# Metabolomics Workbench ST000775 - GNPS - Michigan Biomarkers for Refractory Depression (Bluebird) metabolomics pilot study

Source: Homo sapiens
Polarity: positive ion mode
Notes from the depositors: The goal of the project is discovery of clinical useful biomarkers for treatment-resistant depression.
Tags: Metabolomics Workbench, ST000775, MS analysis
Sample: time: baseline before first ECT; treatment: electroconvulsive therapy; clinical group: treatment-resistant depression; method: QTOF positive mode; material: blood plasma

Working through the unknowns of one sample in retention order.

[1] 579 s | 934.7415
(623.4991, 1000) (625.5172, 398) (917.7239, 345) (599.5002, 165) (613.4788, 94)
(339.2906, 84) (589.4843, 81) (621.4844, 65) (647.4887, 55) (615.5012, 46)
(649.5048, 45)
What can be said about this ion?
Best ion formula, uncertain: C59H100NO7+.

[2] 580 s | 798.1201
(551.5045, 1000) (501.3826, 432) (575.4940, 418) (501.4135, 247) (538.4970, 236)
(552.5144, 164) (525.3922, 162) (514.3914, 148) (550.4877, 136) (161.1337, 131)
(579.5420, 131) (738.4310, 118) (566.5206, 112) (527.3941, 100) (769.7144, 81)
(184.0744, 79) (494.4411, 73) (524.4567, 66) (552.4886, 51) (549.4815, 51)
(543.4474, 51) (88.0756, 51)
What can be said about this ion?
Fragments with one fitting formula: 161.1337 C12H17+, 88.0756 C4H10NO+.

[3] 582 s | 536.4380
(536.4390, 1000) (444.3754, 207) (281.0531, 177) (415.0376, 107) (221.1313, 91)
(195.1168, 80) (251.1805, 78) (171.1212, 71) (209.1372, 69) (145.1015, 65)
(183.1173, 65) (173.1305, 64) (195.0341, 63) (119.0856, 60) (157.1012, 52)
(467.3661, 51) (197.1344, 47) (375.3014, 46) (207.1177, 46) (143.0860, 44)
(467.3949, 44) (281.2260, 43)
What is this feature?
Fragments with one fitting formula: 157.1012 C12H13+, 145.1015 C11H13+, 119.0856 C9H11+.

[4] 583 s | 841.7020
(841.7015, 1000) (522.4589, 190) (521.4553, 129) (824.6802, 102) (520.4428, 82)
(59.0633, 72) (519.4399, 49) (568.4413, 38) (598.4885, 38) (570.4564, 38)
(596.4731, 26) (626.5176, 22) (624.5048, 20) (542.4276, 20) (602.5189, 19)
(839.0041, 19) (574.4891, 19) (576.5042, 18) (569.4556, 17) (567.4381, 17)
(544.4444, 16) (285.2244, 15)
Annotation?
Best ion formula, uncertain: C53H94NO6+. What was isolated is the M+1 isotope of that ion. Estimated probability 0.77.

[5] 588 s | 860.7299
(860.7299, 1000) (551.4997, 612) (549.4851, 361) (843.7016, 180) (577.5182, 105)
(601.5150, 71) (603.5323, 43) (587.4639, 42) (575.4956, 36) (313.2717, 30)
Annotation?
Likely formula C53H94O7 ([M+NH4]+, ion C53H98NO7+).

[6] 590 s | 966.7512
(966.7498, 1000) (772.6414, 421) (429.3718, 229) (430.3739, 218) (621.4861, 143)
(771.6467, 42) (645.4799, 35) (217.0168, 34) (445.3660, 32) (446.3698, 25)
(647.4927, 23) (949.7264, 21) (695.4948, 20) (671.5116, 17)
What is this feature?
Best ion formula, uncertain: C63H100NO6+. This scan alone may not settle the call. Estimated probability 0.79.

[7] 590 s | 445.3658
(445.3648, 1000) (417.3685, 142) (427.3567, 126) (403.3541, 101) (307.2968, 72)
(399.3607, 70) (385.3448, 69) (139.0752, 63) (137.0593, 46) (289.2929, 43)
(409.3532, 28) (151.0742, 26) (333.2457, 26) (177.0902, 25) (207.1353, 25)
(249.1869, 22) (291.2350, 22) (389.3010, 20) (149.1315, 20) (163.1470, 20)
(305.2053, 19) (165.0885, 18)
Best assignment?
The ion is C29H49O3+. This scan alone may not settle the call.

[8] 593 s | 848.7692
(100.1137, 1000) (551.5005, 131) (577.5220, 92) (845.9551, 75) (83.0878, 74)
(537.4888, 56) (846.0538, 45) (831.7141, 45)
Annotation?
The ion is C53H102NO6+.

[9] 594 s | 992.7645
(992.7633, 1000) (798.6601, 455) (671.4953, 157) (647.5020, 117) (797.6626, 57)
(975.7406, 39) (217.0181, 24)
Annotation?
Best ion formula, uncertain: C65H102NO6+. Estimated probability 0.81.

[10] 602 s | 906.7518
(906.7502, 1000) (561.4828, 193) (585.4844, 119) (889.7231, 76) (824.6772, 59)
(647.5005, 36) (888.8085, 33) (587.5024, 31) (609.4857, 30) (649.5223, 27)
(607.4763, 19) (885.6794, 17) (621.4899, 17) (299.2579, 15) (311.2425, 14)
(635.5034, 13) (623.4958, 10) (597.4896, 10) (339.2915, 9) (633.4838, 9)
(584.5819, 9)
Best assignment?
The ion is C58H100NO6+. Class: Glycerolipids. Estimated probability 0.99.

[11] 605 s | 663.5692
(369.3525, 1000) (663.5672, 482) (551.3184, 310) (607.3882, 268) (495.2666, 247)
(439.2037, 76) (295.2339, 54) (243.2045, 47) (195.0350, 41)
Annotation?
Likely formula C45H74O3 ([M+H]+, ion C45H75O3+). Estimated probability 0.72.

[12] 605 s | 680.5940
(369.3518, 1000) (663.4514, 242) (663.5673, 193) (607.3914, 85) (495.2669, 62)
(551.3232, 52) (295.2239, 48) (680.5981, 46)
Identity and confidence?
Tentatively CCCc1oc(CCCCCCCCC(=O)OC2CCC3(C)C(=CCC4C3CCC3(C)C(C(C)CCCC(C)C)CCC43)C2)c(C)c1C or a related isomer (C45H74O3, [M+NH4]+). Estimated probability 0.52.

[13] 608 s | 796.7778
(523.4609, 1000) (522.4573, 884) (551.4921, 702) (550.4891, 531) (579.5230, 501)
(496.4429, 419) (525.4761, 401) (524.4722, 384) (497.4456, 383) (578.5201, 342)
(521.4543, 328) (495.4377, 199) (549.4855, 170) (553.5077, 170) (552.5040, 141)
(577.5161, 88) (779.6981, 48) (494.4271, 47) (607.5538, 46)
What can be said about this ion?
Best ion formula, uncertain: C50H102NO5+. Much of the strong signal is not assigned to this ion.

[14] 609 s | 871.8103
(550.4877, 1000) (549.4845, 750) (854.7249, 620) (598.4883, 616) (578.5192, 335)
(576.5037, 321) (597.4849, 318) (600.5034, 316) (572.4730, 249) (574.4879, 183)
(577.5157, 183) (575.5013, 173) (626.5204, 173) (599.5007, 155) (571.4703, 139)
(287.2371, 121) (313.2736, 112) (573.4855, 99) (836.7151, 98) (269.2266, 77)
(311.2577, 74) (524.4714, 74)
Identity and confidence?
Best ion formula, uncertain: C57H107O5+. Much of the strong signal is not assigned to this ion.

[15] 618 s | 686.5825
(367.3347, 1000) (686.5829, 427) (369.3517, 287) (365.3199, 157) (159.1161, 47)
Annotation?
Fragment formulas: 369.3517 C27H45+, 367.3347 C27H43+, 365.3199 C27H41+, 159.1161 C12H15+. Likely formula C47H72O2 ([M+NH4]+, ion C47H76NO2+). Estimated probability 0.96.
Candidates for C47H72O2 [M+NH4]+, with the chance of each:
  CC(C=CC1=C(C)CCCC1(C)C)=CC=CC(C)=CC(=O)OC1CCC2(C)C(=CCC3C4CC(C(C)CCCC(C)C)CC4(C)CCC32)C1 0.13
  CC(C=CC1=C(C)CCCC1(C)C)=CC=CC(C)=CC(=O)OC1CCC2(C)C(=CCC3C2CCC2(C)C(C(C)CCCC(C)C)CCC32)C1 0.08
  other 0.79

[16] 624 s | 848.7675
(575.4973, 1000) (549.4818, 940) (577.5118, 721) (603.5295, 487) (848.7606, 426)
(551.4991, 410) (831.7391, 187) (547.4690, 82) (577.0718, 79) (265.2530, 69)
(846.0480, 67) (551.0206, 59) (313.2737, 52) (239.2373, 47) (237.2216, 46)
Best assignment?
Best ion formula, uncertain: C53H102NO6+. Another ion of the same compound would help confirm this.

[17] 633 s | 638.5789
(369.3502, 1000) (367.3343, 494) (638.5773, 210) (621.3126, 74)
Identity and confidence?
Peaks explained: 369.3502 C27H45+, 367.3343 C27H43+. Probably CE 16:2, C43H72O2, as [M+NH4]+. Estimated probability 0.70.

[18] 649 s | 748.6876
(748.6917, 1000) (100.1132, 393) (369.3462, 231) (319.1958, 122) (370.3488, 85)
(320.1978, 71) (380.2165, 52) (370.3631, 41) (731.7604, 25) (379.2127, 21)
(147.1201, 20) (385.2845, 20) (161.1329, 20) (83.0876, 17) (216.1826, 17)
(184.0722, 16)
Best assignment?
Best ion formula, uncertain: C51H90NO2+.

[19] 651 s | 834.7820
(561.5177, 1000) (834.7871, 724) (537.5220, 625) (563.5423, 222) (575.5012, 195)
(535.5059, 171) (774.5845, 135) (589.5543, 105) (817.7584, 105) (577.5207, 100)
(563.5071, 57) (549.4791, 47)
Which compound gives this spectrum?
Fragments: 589.5543 C39H73O3+, 577.5207 C37H69O4+, 563.5423 C37H71O3+, 563.5071 C36H67O4+, 537.5220 C35H69O3+, 535.5059 C35H67O3+. The ion is C53H104NO5+.

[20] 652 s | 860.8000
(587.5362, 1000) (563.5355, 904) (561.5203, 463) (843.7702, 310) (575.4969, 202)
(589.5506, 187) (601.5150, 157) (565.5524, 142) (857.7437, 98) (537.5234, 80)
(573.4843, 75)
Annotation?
Best ion formula, uncertain: C55H106NO5+. Another ion of the same compound would help confirm this.

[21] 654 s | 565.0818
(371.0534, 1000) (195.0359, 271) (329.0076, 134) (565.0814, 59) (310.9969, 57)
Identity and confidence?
Formula candidates: C27H22N2O8PS+ (100% of fragment height).

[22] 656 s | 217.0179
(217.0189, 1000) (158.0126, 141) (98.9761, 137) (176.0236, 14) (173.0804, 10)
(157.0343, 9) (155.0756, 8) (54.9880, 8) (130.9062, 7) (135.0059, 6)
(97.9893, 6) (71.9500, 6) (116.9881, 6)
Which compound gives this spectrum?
Likely iron adduct ion: FeC10H11NO+. Estimated probability 0.55.
